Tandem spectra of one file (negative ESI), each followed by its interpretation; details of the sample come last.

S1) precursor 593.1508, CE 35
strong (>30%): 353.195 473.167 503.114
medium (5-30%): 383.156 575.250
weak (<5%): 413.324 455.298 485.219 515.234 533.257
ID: Ion formula probably C27H29O15-. Eluted at 2254 s.

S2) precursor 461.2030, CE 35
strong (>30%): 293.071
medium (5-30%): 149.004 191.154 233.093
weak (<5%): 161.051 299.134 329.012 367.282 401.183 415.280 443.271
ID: Ion formula C21H33O11-; adduct and structure open. A better scan would help confirm this. Some main peaks are unassigned, so the spectrum may be mixed. Eluted at 2248 s.

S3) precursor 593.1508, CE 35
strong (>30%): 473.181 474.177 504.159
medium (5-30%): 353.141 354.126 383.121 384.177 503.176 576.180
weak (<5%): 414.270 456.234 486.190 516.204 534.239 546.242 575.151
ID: Ion formula probably C27H29O15-. A better scan would help confirm this. Eluted at 2254 s.

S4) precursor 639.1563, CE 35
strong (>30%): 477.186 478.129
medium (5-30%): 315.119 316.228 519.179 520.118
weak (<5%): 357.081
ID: Ion formula probably C28H31O17-. This ion alone may not settle the call. Some main peaks are unassigned, so the spectrum may be mixed. Eluted at 2241 s.

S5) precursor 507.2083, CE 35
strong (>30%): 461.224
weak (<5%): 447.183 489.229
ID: Ion formula C22H35O13-; adduct and structure open. A better scan would help confirm this. Some main peaks are unassigned, so the spectrum may be mixed. Eluted at 2248 s.

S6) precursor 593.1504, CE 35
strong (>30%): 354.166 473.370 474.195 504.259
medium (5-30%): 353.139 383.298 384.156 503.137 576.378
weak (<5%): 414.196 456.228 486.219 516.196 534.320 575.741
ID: Ion formula C27H29O15-; adduct and structure open. A better scan would help confirm this. Some main peaks are unassigned, so the spectrum may be mixed. Eluted at 2262 s.

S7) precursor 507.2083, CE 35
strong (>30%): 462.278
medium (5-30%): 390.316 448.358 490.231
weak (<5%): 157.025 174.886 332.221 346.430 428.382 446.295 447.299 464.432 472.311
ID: Ion formula probably C22H35O13-. Some main peaks are unassigned, so the spectrum may be mixed. Eluted at 2252 s.

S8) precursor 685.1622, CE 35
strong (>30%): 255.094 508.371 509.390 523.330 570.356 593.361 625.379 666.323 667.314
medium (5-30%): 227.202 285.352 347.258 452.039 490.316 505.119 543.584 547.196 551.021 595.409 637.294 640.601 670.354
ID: Ion formula probably C29H33O19-. Some main peaks are unassigned, so the spectrum may be mixed. Eluted at 2248 s.

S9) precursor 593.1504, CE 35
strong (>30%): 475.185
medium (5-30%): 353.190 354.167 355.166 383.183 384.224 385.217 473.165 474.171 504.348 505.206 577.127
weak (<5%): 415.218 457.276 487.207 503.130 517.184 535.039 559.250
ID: Ion formula probably C27H29O15-. A better scan would help confirm this. Some main peaks are unassigned, so the spectrum may be mixed. Eluted at 2263 s.

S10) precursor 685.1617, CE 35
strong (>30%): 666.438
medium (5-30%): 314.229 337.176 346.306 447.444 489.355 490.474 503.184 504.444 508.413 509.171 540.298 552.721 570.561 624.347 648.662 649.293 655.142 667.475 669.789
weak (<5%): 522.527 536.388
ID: Ion formula probably C29H33O19-. This ion alone may not settle the call. Some main peaks are unassigned, so the spectrum may be mixed. Eluted at 2241 s.

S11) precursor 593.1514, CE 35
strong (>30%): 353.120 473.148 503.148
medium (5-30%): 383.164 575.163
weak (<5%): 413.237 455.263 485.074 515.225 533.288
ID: Ion formula C27H29O15-; adduct and structure open. A better scan would help confirm this. Eluted at 2251 s.

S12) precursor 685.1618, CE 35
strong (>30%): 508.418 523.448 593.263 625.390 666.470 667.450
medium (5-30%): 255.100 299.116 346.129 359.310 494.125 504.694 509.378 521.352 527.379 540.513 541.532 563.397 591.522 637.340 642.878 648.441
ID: Ion formula probably C29H33O19-. Some main peaks are unassigned, so the spectrum may be mixed. Eluted at 2244 s.

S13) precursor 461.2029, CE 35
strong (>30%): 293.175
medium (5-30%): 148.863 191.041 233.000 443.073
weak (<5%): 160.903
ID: Ion formula C21H33O11-; adduct and structure open. A better scan would help confirm this. Eluted at 2251 s.
Fragment ions: 293.175: C17H25O4-

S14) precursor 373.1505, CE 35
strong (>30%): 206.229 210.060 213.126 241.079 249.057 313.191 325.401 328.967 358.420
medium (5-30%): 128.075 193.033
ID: Ion formula probably C17H25O9-. A better scan would help confirm this. Some main peaks are unassigned, so the spectrum may be mixed. Eluted at 2251 s.

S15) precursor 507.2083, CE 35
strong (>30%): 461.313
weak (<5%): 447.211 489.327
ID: Ion formula C22H35O13-; adduct and structure open. A better scan would help confirm this. Some main peaks are unassigned, so the spectrum may be mixed. Eluted at 2251 s.

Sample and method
Listed for the study as a whole: Petroselinum crispum, blank sample
Mass spectrometer: LTQ-FT (Thermo Fisher Scientific)
Sample metadata: treatment: greenhouse grown, 34S labeled; cultivar: Paramount; organism: Petroselinum crispum; tissue: shoot
Title: LC-MS analysis of parsley
